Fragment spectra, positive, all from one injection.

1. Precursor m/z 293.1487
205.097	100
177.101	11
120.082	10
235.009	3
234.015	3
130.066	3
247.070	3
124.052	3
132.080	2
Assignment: Tentative composition C15H21N2O4+. Confidence 0.68. Elutes at 10.6 min.
Annotated peaks: m/z 205.097 C11H13N2O2+ (loss of C4H8O2) | m/z 120.082 C8H10N+ (loss of C7H11NO4)

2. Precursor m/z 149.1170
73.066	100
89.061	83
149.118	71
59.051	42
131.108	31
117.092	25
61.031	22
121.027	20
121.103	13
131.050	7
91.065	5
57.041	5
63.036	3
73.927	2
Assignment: Precursor loses CH4O to 117.092. By mass alone: 117.092 C6H13O2+, 89.061 C4H9O2+. Often a marker: 89.061 (polyethylene glycol unit); isomers are possible. No formula scored well. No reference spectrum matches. Elutes at 10.7 min.

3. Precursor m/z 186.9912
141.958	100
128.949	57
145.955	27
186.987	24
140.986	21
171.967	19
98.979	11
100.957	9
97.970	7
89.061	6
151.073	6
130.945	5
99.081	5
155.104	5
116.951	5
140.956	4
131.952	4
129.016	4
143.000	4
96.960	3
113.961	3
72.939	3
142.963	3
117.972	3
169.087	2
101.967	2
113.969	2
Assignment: Reads as inorganic or metal-containing ion. Confidence 0.80. Elutes at 10.7 min.

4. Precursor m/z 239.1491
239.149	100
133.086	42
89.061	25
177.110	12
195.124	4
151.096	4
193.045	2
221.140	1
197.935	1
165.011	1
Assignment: Likely pentaethylene glycol, OCCOCCOCCOCCOCCO (C10H22O6, [M+H]+). Confidence 0.88. Elutes at 10.1 min.
Annotated peaks: m/z 239.149 C10H23O6+ (precursor) | m/z 195.124 C8H19O5+ (loss of C2H4O) | m/z 151.096 C6H15O4+ (piece *OCCOCCOCCO) | m/z 133.086 C6H13O3+ (piece *CCOCCOCCO) | m/z 89.061 C4H9O2+ (piece *CCOCCO)
Structure candidates for C10H22O6 [M+H]+, most likely first: 0.88 pentaethylene glycol, OCCOCCOCCOCCOCCO | 0.12 something else

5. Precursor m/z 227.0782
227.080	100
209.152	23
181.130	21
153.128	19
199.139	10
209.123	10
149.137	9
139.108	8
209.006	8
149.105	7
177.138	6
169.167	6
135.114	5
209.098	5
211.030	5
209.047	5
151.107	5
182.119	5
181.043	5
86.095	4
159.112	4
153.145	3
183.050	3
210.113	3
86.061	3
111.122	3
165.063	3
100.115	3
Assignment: Tentative composition C11H12N2NaO2+. This ion alone may not settle the call. Elutes at 10.6 min.

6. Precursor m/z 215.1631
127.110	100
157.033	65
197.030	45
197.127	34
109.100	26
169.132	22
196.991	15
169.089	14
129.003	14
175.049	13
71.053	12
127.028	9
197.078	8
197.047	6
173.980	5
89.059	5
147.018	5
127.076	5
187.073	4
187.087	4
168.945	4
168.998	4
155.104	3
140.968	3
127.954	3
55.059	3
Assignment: Tentative composition C12H23O3+. A better scan would help confirm this. Much of the strong signal is not assigned to this ion. Elutes at 10.5 min.

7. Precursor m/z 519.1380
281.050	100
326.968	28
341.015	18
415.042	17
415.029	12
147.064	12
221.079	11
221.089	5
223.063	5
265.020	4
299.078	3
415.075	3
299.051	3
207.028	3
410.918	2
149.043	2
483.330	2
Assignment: Reads as siloxane background ion. Confidence 0.95. Elutes at 10.7 min.

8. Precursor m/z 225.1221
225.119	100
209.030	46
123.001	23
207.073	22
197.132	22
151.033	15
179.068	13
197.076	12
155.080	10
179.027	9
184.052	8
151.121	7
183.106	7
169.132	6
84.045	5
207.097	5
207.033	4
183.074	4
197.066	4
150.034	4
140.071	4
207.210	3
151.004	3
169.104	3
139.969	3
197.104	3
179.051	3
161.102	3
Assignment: Precursor loses C2H2O3 to 151.121. By mass alone: 84.045 C4H6NO+. No formula scored well. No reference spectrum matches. Elutes at 10.6 min.

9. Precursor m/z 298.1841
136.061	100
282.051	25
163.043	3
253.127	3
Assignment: Ranked ion formulas (unconfirmed): C12H28NO7+, score 0.15. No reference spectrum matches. Elutes at 10.2 min.

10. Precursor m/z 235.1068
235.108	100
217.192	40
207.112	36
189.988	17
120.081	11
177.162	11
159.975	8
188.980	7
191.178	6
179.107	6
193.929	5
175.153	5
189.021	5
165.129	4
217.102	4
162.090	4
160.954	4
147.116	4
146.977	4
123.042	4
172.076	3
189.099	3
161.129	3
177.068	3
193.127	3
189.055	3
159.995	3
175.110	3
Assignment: Tentative composition C12H15N2O3+. Elutes at 10.6 min.

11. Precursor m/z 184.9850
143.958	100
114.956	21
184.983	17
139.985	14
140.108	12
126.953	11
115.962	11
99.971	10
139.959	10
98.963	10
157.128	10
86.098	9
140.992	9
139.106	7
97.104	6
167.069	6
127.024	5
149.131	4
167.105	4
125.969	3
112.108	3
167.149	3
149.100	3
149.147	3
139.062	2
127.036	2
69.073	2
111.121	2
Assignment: Reads as inorganic or metal-containing ion. Confidence 0.80. Elutes at 10.8 min.

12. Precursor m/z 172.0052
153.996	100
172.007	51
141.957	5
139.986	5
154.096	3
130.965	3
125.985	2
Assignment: Precursor loses H2O to 153.996. Ranked ion formulas (unconfirmed): C6H6NO3S+, score 0.57. If right, neutral C6H5NO3S, [M+H]+. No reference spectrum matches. Elutes at 10.6 min.

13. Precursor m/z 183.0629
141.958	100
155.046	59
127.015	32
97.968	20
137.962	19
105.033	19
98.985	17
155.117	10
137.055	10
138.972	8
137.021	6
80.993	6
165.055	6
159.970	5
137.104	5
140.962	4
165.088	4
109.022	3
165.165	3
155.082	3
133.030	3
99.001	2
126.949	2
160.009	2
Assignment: Tentative composition C7H12NaO4+. Elutes at 10.6 min.

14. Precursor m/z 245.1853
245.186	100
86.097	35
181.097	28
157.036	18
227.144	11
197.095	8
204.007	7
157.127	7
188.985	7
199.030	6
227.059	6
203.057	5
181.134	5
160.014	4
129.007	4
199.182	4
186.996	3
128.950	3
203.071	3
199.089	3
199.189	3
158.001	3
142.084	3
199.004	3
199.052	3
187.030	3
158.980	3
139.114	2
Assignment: Ion C12H25N2O3+, likely [M+H]+ of C12H24N2O3; structure open. Elutes at 10.7 min.

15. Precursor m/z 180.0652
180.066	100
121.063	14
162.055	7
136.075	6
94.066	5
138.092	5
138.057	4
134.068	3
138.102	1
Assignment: Precursor loses H2O to 162.055, CO2 to 136.075, C3H2O3 to 94.066. By mass alone: 94.066 C6H8N+. No formula scored well. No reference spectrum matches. Elutes at 10.7 min.

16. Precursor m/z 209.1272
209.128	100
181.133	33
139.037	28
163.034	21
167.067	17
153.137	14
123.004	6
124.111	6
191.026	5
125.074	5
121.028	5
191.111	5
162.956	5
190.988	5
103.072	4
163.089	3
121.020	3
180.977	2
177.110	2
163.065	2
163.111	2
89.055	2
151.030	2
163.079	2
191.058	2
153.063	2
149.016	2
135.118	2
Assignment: Tentative composition C11H17N2O2+. The call may need more than this one scan. Elutes at 10.8 min.

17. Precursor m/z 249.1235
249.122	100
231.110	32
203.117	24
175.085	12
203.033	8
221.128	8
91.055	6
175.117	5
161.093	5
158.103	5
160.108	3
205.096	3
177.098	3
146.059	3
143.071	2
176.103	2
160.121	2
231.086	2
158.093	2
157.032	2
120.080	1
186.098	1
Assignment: Reads as calcium adduct ion (CaC9H23NO4+). Confidence 0.50. Elutes at 10.8 min.

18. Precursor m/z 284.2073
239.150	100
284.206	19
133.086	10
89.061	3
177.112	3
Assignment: Tentative composition C12H30NO6+. Confidence 0.68. Elutes at 10.2 min.
Annotated peaks: m/z 284.206 C12H30NO6+ (precursor) | m/z 239.150 C10H23O6+ (loss of C2H7N) | m/z 133.086 C6H13O3+ (loss of C6H17NO3)

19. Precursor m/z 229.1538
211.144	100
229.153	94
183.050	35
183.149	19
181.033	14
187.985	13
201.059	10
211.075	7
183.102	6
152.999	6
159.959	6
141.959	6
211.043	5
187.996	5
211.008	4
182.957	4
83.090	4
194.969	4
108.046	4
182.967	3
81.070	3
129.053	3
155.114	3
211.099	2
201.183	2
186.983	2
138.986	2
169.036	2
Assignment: Precursor loses H2O to 211.144, CH2O2 to 183.149. No formula scored well. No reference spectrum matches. Elutes at 10.8 min.

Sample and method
Species: Aspergillus sydowii
Instrument: TripleTOF 5600
This injection: time: 4 days; material: culture supernatant; treatment: 1 M NaCl (optimal); strain: EXF-12860; method: TripleTOF 5600+ positive, Phenyl-Hexyl nanoLC
Study: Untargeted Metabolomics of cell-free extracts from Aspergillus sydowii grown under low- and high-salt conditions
